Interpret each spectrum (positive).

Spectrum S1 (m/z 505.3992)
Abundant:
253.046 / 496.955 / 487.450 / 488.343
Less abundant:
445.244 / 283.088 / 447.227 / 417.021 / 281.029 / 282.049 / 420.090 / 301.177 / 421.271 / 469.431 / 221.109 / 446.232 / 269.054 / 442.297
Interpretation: Tentative composition C30H53N2O4+. This scan alone may not settle the call. Much of the strong signal is not assigned to this ion. It comes off at 1591 s.

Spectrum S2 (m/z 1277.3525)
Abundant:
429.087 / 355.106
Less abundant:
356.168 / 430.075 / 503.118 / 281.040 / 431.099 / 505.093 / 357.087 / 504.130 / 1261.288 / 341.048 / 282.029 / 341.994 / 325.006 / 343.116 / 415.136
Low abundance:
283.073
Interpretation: Reads as siloxane background ion. This scan alone may not settle the call. (p = 0.93). It comes off at 1565 s.

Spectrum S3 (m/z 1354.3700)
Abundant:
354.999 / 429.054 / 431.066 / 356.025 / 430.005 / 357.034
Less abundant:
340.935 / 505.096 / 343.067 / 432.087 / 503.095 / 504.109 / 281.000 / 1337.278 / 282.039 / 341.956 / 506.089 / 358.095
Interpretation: Reads as siloxane background ion. This scan alone may not settle the call. (p = 0.93). It comes off at 1585 s.

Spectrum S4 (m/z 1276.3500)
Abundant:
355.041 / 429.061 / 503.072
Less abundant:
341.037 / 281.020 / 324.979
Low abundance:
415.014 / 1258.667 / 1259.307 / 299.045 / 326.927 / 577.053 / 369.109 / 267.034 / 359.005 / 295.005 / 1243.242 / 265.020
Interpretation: Reads as siloxane background ion. This scan alone may not settle the call. (p = 0.93). It comes off at 1567 s.

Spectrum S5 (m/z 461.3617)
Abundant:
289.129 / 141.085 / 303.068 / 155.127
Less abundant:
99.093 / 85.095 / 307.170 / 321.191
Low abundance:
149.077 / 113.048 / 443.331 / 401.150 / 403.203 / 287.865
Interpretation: Ion formula C29H49O4+; adduct and structure open. This scan alone may not settle the call. Much of the strong signal is not assigned to this ion. It comes off at 1542 s.

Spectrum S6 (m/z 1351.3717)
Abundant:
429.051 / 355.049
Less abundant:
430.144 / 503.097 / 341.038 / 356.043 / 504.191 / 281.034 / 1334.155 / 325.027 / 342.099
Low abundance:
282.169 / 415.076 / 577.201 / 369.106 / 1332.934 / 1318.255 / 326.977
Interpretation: Reads as siloxane background ion. This scan alone may not settle the call. (p = 0.93). It comes off at 1583 s.

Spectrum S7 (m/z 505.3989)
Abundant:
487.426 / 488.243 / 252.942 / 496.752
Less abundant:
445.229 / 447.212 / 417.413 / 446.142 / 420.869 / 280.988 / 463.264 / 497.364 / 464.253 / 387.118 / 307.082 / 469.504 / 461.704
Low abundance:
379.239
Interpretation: Tentative composition C30H53N2O4+. This scan alone may not settle the call. Much of the strong signal is not assigned to this ion. It comes off at 1541 s.

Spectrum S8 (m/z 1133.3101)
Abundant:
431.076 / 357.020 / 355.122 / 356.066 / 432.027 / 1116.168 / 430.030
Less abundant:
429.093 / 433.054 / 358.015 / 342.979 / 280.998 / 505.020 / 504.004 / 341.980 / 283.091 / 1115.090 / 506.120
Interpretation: Reads as siloxane background ion. This scan alone may not settle the call. (p = 0.93). It comes off at 1530 s.

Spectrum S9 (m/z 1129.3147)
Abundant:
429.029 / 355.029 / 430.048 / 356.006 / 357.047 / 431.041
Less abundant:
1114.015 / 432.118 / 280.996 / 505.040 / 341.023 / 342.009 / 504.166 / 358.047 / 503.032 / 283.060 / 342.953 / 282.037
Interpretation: Reads as siloxane background ion. This scan alone may not settle the call. (p = 0.93). It comes off at 1527 s.

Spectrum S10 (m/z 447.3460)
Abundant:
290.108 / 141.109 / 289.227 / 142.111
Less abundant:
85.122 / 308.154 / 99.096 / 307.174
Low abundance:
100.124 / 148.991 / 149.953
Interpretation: Tentative composition C28H47O4+. This scan alone may not settle the call. Much of the strong signal is not assigned to this ion. It comes off at 1562 s.

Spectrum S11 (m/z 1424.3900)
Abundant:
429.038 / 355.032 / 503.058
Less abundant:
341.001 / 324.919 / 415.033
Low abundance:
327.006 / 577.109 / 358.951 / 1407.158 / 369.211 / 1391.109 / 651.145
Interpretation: Reads as siloxane background ion. This scan alone may not settle the call. (p = 0.93). It comes off at 1599 s.

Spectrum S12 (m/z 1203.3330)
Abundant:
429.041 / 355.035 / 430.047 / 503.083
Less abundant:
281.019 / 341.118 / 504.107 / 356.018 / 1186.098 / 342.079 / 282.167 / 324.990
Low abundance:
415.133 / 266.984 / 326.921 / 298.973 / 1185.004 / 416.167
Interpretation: Reads as siloxane background ion. This scan alone may not settle the call. (p = 0.93). It comes off at 1547 s.

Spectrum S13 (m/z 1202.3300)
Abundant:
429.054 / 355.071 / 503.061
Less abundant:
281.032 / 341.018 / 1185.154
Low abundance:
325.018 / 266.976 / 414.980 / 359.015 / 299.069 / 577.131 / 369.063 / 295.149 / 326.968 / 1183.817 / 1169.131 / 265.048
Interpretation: Reads as siloxane background ion. This scan alone may not settle the call. (p = 0.93). It comes off at 1548 s.

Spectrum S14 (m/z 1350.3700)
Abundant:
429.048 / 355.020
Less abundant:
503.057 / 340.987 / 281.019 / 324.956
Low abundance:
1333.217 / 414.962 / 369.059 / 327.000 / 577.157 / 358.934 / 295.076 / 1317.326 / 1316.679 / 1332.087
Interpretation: Reads as siloxane background ion. This scan alone may not settle the call. (p = 0.93). It comes off at 1583 s.

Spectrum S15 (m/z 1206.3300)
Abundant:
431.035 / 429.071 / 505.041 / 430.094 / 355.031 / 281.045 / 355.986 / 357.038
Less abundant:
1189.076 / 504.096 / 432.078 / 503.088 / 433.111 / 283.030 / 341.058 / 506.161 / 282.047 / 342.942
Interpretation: Reads as siloxane background ion. This scan alone may not settle the call. (p = 0.93). It comes off at 1549 s.

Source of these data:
Instrument: LTQ Velos ETD
Sample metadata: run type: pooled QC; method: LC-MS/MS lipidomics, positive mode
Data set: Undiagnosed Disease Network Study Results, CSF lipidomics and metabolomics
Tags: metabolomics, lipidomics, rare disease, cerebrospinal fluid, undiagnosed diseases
